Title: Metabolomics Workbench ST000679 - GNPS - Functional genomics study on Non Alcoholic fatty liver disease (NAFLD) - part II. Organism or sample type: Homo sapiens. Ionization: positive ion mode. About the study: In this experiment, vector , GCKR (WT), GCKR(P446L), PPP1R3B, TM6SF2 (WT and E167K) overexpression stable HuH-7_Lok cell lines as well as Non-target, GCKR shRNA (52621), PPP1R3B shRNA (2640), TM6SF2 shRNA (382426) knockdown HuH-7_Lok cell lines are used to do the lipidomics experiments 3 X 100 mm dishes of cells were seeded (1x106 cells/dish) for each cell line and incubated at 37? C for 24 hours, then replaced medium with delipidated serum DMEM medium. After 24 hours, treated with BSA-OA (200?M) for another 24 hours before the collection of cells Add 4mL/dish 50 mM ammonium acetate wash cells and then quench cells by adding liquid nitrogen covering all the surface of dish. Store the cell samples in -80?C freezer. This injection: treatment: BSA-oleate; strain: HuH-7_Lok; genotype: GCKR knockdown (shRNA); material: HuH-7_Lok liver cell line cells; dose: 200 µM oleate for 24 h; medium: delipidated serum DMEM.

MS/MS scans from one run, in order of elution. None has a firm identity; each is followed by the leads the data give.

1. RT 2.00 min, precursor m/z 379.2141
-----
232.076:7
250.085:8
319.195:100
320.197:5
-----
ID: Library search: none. Ranked ion formulas (unconfirmed): C22H27N4O2+ (60% of fragment height).

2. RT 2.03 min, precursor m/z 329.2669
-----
83.089:6
95.087:7
97.101:5 C7H13+
98.984:17
109.103:7
121.101:17 C9H13+
135.116:17 C10H15+
149.140:6
163.146:5
174.990:6
219.213:37
237.220:67 C16H29O+ loss of C3H8O3
255.233:19 C16H31O2+ loss of C3H6O2
270.155:6
311.180:7
311.258:67 C19H35O3+ loss of H2O
311.312:12
329.268:100 C19H37O4+ precursor
-----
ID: Likely the lipid MG 16:1 (C19H36O4, [M+H]+).

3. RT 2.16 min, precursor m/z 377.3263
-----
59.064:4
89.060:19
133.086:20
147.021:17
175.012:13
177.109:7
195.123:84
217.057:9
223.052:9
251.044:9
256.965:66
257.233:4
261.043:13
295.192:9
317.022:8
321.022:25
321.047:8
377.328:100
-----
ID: Likely formula C21H44O5 ([M+H]+, ion C21H45O5+).

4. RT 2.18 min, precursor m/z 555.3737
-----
122.071:24 C6H8N3+
126.036:2 C6H8NS+
434.310:32 C26H44NO2S+
555.372:100 C32H51N4O2S+ precursor
-----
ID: Best ion formula, uncertain: C32H51N4O2S+.
Structure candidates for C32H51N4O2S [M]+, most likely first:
  CCCCCC=CCC=CCCCCCCCCCC(=O)OCCc1sc[n+](Cc2cnc(C)nc2N)c1C (in silico) (11%)
  CCCCCC=CCC=CCCCCCCCCCC(=O)Nc1nc(C)ncc1C[n+]1csc(CCO)c1C (in silico) (4%)
  not listed (85%)

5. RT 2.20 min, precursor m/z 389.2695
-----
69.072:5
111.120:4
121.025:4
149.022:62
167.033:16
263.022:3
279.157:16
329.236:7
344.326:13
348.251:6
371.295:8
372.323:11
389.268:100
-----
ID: Ion formula C24H37O4+; adduct and structure open. This ion alone may not settle the call.

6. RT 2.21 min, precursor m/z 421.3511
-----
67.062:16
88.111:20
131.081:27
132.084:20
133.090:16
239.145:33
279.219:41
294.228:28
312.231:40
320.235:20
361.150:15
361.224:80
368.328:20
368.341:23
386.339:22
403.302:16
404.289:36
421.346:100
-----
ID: Best ion formula, uncertain: C23H49O6+. This ion alone may not settle the call.

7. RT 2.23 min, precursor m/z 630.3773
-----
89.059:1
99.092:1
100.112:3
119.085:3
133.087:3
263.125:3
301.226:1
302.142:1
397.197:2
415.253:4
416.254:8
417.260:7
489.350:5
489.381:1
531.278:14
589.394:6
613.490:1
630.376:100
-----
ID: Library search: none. No confident formula. Low-mass fragments fit 100.112 C6H14N+, 99.092 C5H11N2+, 89.059 C4H9O2+.

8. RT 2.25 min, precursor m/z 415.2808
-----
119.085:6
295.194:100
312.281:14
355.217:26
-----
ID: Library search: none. Ranked ion formulas (unconfirmed): C21H39N2O6+ (63% of fragment height). Low-mass fragments fit 119.085 C9H11+.

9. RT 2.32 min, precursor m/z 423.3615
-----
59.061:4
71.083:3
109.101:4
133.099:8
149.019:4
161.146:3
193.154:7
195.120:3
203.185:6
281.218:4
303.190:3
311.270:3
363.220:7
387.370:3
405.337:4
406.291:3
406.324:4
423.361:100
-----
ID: Best ion formula, uncertain: C30H47O+.

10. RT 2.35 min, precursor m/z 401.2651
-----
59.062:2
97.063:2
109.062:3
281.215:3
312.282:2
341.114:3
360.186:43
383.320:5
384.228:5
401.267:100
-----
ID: Best ion formula, uncertain: C23H38NaO4+. This ion alone may not settle the call.

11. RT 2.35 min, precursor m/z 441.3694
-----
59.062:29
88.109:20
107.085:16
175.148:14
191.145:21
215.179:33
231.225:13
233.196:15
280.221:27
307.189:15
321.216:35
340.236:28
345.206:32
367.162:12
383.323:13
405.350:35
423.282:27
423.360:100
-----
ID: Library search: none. No confident formula. Losses from the precursor: H2O to 423.360, 2 H2O to 405.350. Low-mass fragments fit 107.085 C8H11+, 59.062 C2H7N2+.

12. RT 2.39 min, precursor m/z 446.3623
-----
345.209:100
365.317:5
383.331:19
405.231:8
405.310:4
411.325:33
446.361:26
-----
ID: Likely formula C28H44O3 ([M+NH4]+, ion C28H48NO3+). Much of the strong signal is not assigned to this ion.

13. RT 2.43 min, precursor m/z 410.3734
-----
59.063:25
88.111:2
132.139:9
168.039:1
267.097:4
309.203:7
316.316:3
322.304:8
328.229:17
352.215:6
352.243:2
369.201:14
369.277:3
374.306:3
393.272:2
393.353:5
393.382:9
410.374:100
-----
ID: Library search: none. No confident formula. Low-mass fragments fit 132.139 C7H18NO+, 88.111 C5H14N+.

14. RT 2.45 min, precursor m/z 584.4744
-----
89.060:2 C4H9O2+
133.085:5 C6H13O3+
177.112:4 C8H17O4+
219.174:19 C15H23O+
220.176:15
283.177:1 C12H27O7+
371.228:27 C16H35O9+
525.379:2
526.378:7
567.446:7 C30H63O9+ loss of NH3
582.623:1
584.475:100 C30H66NO9+ precursor
-----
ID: [M+NH4]+ of C30H62O9; probably CCCCCCCCCCCCCCOCCOCCOCCOCCOCCOCCOCCOCCO or a near isomer.
Structure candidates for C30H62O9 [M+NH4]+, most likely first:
  CCCCCCCCCCCCCCOCCOCCOCCOCCOCCOCCOCCOCCO (73%)
  not listed (27%)

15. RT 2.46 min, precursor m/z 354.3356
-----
83.086:3 C6H11+
95.083:3
97.103:4
111.114:3
121.102:5 C9H13+
149.127:3
295.194:5
309.315:5 C21H41O+ loss of CH3NO
312.189:3
319.261:5
319.291:3
319.311:4
336.176:4
336.190:4
336.334:5
337.221:3
337.312:40 C22H41O2+ loss of NH3
354.335:100 C22H44NO2+ precursor
-----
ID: Best ion formula, uncertain: C22H44NO2+.

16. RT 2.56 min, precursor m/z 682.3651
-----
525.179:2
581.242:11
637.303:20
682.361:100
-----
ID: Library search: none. Ranked ion formulas (unconfirmed): C31H56NO15+ (93% of fragment height). Losses from the precursor: C2H7N to 637.303.

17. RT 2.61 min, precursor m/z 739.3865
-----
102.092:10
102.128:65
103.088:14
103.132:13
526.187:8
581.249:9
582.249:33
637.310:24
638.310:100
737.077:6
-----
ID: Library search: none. No confident formula. Low-mass fragments fit 103.088 C4H11N2O+, 102.128 C6H16N+, 102.092 C5H12NO+.

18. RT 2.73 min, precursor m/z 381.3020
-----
81.071:2
93.069:2
102.128:5
121.100:5 C9H13+
131.085:3 C10H11+
135.117:4 C10H15+
145.101:3 C11H13+
159.117:3 C12H15+
173.130:4
205.192:6
247.240:4
261.258:3 C19H33+
271.242:25 C20H31+
289.252:45 C20H33O+ loss of C3H8O3
307.263:3 C20H35O2+ loss of C3H6O2
321.211:10
363.292:23 C23H39O3+ loss of H2O
381.299:100 C23H41O4+ precursor
-----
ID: Likely formula C23H40O4 ([M+H]+, ion C23H41O4+).

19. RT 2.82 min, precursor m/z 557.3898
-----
122.071:18 C6H8N3+
159.079:2
160.083:1
436.325:26 C26H46NO2S+
484.202:1
540.261:14
557.389:100 C32H53N4O2S+ precursor
-----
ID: Likely formula C32H53N4O2S ([M]+, ion C32H53N4O2S+). Class: Diazines. A better scan would help confirm this.
Structure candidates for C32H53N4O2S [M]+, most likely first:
  CCCCCCCCC=CCCCCCCCCCC(=O)OCCc1sc[n+](Cc2cnc(C)nc2N)c1C (in silico) (8%)
  CCCCCCCCC=CCCCCCCCCCC(=O)Nc1nc(C)ncc1C[n+]1csc(CCO)c1C (in silico) (6%)
  not listed (86%)

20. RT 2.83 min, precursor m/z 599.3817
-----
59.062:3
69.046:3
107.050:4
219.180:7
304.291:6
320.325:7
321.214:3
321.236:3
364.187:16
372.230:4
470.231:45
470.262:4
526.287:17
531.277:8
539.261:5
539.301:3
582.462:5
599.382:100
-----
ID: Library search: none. No confident formula. Low-mass fragments fit 107.050 C7H7O+, 69.046 C3H5N2+.

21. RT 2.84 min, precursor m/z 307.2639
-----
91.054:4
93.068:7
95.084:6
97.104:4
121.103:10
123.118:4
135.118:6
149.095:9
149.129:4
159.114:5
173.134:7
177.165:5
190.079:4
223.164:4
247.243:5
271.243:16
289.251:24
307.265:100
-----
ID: Best ion formula, uncertain: C20H35O2+. A better scan would help confirm this.

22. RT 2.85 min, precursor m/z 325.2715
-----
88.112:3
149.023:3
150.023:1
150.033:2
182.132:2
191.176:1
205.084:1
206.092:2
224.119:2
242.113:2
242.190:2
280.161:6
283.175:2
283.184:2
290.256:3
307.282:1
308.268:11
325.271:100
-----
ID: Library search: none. No confident formula. Low-mass fragments fit 88.112 C5H14N+.

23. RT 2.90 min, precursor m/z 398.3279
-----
93.069:7 C7H9+
95.087:5
119.088:6
121.100:11 C9H13+
131.085:8 C10H11+
133.102:6 C10H13+
135.117:8 C10H15+
145.102:7 C11H13+
149.094:7
159.115:9
173.131:8
191.177:5
205.193:15 C15H25+
271.242:60 C20H31+
289.252:98 C20H33O+
363.289:10 C23H39O3+ loss of H2O + NH3
381.302:100 C23H41O4+ loss of NH3
398.326:74 C23H44NO4+ precursor
-----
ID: Likely formula C23H40O4 ([M+NH4]+, ion C23H44NO4+).

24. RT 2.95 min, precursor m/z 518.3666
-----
132.137:6
133.101:6 C10H13+
159.065:66 C7H11O4+
217.107:7 C10H17O5+
321.215:9
324.230:12 C19H32O4+•
341.301:11
381.299:100 C23H41O4+
417.236:8
441.315:37
441.336:9
458.243:28
465.311:7
483.350:6
483.371:9
483.392:6
501.334:11
501.360:6
-----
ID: Tentatively 2,3-diacetyloxypropyl 12-acetyloxyoctadecanoate, CCCCCCC(CCCCCCCCCCC(=O)OCC(COC(C)=O)OC(C)=O)OC(C)=O or a related isomer (C27H48O8, [M+NH4]+).
Structure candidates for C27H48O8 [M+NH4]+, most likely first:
  2,3-diacetyloxypropyl 12-acetyloxyoctadecanoate, CCCCCCC(CCCCCCCCCCC(=O)OCC(COC(C)=O)OC(C)=O)OC(C)=O (39%)
  1,3-diacetyloxypropan-2-yl 12-acetyloxyoctadecanoate, CCCCCCC(CCCCCCCCCCC(=O)OC(COC(C)=O)COC(C)=O)OC(C)=O (7%)
  2,3-diacetyloxypropyl 10-acetyloxyoctadecanoate, CCCCCCCCC(CCCCCCCCC(=O)OCC(COC(C)=O)OC(C)=O)OC(C)=O (4%)
  not listed (50%)

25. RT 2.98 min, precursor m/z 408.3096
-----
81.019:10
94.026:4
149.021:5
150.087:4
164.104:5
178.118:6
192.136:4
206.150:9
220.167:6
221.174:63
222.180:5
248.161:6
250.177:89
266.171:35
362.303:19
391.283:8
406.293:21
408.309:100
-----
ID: Best ion formula, uncertain: C24H42NO4+. A better scan would help confirm this.
